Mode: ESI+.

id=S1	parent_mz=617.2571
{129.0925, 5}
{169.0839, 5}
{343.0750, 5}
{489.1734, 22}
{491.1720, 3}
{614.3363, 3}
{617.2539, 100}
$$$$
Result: Formula candidates: C30H42NaO12+ 0.22. Fragments with one fitting formula: 129.0925 C7H13O2+. Retention 504 s.

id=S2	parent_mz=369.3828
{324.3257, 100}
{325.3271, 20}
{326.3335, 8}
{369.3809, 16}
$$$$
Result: Likely Stearamidopropyl dimethylamine, CCCCCCCCCCCCCCCCCC(=O)NCCCN(C)C or a close isomer (C23H48N2O, [M+H]+). Confidence 0.80. Retention 509 s.
Fragment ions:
369.3809: C23H49N2O+ precursor
324.3257: C21H42NO+ (loss of C2H7N)
Possible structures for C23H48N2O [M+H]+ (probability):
Stearamidopropyl dimethylamine, CCCCCCCCCCCCCCCCCC(=O)NCCCN(C)C: 80%
other: 20%

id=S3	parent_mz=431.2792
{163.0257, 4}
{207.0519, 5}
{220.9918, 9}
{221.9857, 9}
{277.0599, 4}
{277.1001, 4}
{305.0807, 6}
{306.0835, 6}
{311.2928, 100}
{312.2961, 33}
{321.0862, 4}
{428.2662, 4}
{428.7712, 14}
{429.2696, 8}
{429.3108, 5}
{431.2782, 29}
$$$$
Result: Ion formula C26H39O5+; adduct and structure open. A better scan would help confirm this. Retention 524 s.

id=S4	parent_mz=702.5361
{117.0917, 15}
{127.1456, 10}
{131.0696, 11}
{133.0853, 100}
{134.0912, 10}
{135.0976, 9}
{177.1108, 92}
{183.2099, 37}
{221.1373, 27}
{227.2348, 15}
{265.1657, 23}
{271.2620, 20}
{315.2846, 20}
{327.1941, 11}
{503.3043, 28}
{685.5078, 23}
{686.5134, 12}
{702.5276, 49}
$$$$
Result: Likely formula C35H72O12 ([M+NH4]+, ion C35H76NO12+). Confidence 0.80. Retention 528 s.
Fragment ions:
702.5276: C35H76NO12+ precursor
685.5078: C35H73O12+ (loss of NH3)
503.3043: C22H47O12+
327.1941: C21H27O3+
271.2620: C17H35O2+
265.1657: C12H25O6+
227.2348: C15H31O+
221.1373: C10H21O5+
183.2099: C13H27+
133.0853: C6H13O3+
131.0696: C6H11O3+
117.0917: C6H13O2+
Possible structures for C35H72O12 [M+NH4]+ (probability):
CCCCCCCCCCCCCOCCOCCOCCOCCOCCOCCOCCOCCOCCOCCOCCO: 32%
CC(C)CCCCCCCCCCOCCOCCOCCOCCOCCOCCOCCOCCOCCOCCOCCO: 4%
other: 64%

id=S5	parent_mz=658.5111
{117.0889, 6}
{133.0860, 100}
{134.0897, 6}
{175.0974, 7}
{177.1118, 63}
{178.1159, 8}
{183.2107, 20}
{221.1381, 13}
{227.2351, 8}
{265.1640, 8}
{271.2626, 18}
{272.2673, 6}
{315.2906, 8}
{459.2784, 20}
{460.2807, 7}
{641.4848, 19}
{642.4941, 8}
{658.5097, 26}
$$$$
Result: Likely formula C33H68O11 ([M+NH4]+, ion C33H72NO11+). Confidence 0.96. Retention 531 s.
Fragment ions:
658.5097: C33H72NO11+ precursor
641.4848: C33H69O11+ (loss of NH3)
459.2784: C20H43O11+
315.2906: C19H39O3+
271.2626: C17H35O2+
265.1640: C12H25O6+
227.2351: C15H31O+
221.1381: C10H21O5+
183.2107: C13H27+
175.0974: C8H15O4+
133.0860: C6H13O3+
Possible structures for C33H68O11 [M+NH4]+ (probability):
C13-Alcohol-10-ethoxylate, CCCCCCCCCCCCCOCCOCCOCCOCCOCCOCCOCCOCCOCCOCCO: 26%
CC(C)CCCCCCCCCCOCCOCCOCCOCCOCCOCCOCCOCCOCCOCCO: 9%
other: 65%

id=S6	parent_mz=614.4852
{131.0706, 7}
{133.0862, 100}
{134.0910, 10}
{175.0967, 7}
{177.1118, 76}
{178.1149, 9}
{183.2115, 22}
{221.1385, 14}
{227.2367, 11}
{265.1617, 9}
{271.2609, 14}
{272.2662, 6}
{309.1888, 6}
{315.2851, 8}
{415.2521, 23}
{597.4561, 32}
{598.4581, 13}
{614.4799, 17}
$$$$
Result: Tentatively CCCCCCCCCCCCCOCCOCCOCCOCCOCCOCCOCCOCCOCCO or a related isomer (C31H64O10, [M+NH4]+). Class: Organooxygen compounds. Confidence 0.51. Retention 532 s.
Fragment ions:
614.4799: C31H68NO10+ precursor
597.4561: C31H65O10+ (loss of NH3)
415.2521: C18H39O10+
309.1888: C14H29O7+
271.2609: C17H35O2+
227.2367: C15H31O+
221.1385: C10H21O5+
183.2115: C13H27+
175.0967: C8H15O4+
133.0862: C6H13O3+
131.0706: C6H11O3+
Possible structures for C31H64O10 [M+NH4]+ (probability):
CCCCCCCCCCCCCOCCOCCOCCOCCOCCOCCOCCOCCOCCO: 37%
CC(C)CCCCCCCCCCOCCOCCOCCOCCOCCOCCOCCOCCOCCO: 6%
CCCCCCCCCCC(C)COCCOCCOCCOCCOCCOCCOCCOCCOCCO: 4%
other: 53%

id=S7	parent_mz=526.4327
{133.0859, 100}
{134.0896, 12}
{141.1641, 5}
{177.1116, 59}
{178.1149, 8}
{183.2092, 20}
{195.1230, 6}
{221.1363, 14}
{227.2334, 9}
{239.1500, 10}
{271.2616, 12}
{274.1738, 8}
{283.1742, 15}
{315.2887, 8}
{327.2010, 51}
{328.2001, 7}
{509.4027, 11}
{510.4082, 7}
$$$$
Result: Likely formula C27H56O8 ([M+NH4]+, ion C27H60NO8+). A better scan would help confirm this. Confidence 0.73. Retention 536 s.
Fragment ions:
509.4027: C27H57O8+ (loss of NH3)
328.2001: C13H30NO8+
327.2010: C14H31O8+
283.1742: C12H27O7+
271.2616: C17H35O2+
239.1500: C10H23O6+
195.1230: C8H19O5+
183.2092: C13H27+
141.1641: C10H21+
Possible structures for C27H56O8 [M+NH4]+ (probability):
CCCCCCCCCCCCCOCCOCCOCCOCCOCCOCCOCCO: 13%
CC(C)CCCCCCCCCCOCCOCCOCCOCCOCCOCCOCCO: 11%
other: 76%

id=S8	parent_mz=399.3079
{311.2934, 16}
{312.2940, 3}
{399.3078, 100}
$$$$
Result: Tentatively 2-[2-[2-(2-tridecan-7-yloxyethoxy)ethoxy]ethoxy]ethanol, CCCCCCC(CCCCCC)OCCOCCOCCOCCO or a related isomer (C21H44O5, [M+Na]+). This ion alone may not settle the call. Confidence 0.51. Retention 537 s.
Fragment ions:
399.3078: C21H44NaO5+ precursor
311.2934: C20H39O2+ (loss of CH5NaO3)

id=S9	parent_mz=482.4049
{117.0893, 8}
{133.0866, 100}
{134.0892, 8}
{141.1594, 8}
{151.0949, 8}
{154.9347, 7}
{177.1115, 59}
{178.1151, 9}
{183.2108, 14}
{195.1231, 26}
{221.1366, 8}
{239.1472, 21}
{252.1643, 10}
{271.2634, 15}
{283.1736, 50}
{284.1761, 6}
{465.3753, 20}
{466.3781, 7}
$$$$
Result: Likely formula C25H52O7 ([M+NH4]+, ion C25H56NO7+). Confidence 0.87. Retention 537 s.
Fragment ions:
465.3753: C25H53O7+ (loss of NH3)
283.1736: C12H27O7+
239.1472: C10H23O6+
195.1231: C8H19O5+
183.2108: C13H27+
151.0949: C6H15O4+
117.0893: C6H13O2+
Possible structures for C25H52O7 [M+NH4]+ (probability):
CCCCCCCCCCCCCOCCOCCOCCOCCOCCOCCO: 24%
CCCCCCCCCCCC(C)OCCOCCOCCOCCOCCOCCO (in silico): 8%
other: 68%

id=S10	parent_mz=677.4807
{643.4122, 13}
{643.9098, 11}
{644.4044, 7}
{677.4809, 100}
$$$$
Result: Ion formula C34H70NaO11+; adduct and structure open. This ion alone may not settle the call. Retention 559 s.

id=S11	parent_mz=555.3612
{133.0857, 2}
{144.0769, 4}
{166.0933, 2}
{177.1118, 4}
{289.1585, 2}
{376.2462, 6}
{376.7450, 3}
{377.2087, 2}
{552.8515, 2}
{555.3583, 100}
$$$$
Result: Tentative composition C32H52NaO6+. A better scan would help confirm this. Retention 567 s.

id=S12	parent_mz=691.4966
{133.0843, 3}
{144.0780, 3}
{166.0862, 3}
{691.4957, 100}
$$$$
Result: Likely formula C35H72O11 ([M+Na]+, ion C35H72NaO11+). A better scan would help confirm this. Confidence 0.75. Retention 581 s.
Fragment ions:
691.4957: C35H72NaO11+ precursor
133.0843: C6H13O3+
Possible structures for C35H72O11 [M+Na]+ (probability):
CCCCCCCCCCCCCCCOCCOCCOCCOCCOCCOCCOCCOCCOCCOCCO: 32%
CCCCCCCCCCCCCOCCOCCOCCOCCOCCOCCOCCOCCOCCOCCOCC: 6%
CCCCCCCCCCCCOCC(C)OCC(C)OCC(C)OCCOCCOCCOCCOCCOCCOCCO: 3%
other: 59%

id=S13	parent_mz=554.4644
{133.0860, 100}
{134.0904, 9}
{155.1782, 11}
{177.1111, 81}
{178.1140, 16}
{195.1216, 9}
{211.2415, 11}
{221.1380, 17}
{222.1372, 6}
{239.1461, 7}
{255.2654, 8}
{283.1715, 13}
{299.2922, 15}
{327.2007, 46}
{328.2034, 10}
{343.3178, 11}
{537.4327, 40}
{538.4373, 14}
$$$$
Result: Tentatively CCCCCCCCCCCCCCCOCCOCCOCCOCCOCCOCCOCCO or a related isomer (C29H60O8, [M+NH4]+). Confidence 0.54. Retention 593 s.
Fragment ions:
537.4327: C29H61O8+ (loss of NH3)
327.2007: C14H31O8+
299.2922: C19H39O2+
255.2654: C17H35O+
239.1461: C10H23O6+
211.2415: C15H31+
195.1216: C8H19O5+
155.1782: C11H23+
Possible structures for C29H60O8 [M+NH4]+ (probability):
CCCCCCCCCCCCCCCOCCOCCOCCOCCOCCOCCOCCO: 54%
other: 46%

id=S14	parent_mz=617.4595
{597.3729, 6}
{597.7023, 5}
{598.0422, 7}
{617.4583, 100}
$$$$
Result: Ion formula C32H66NaO9+; adduct and structure open. This ion alone may not settle the call. Retention 618 s.

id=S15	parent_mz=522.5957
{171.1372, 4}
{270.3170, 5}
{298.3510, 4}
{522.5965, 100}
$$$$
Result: Ion formula C36H76N+; adduct and structure open. Retention 714 s.

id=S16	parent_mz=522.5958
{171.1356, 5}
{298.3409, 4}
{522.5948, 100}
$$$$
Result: Ion formula C36H76N+; adduct and structure open. A better scan would help confirm this. Retention 715 s.

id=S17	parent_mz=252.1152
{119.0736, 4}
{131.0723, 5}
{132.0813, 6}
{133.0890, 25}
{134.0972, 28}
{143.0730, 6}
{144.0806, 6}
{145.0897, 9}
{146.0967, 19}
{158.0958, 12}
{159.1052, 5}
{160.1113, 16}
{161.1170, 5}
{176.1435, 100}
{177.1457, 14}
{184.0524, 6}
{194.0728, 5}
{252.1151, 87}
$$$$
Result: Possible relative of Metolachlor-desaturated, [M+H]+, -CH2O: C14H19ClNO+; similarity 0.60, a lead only. Formula candidates: C14H19ClNO+ 0.27; C12H18N3OS+ 0.15. Retention 852 s.

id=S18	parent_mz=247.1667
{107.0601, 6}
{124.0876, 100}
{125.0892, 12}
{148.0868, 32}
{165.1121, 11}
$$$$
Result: Tentative composition C12H19N6+. Confidence 0.74. Retention 855 s.
Fragment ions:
165.1121: C8H13N4+ (loss of C4H6N2)
148.0868: C8H10N3+ (loss of C4H9N3)
124.0876: C6H10N3+
107.0601: C6H7N2+

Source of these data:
Organism listed for the study: Homo sapiens
Instrument: maXis
Health: no asthma
Material: child mattress dust
Dataset: Mattress Dust
Tags: asthma
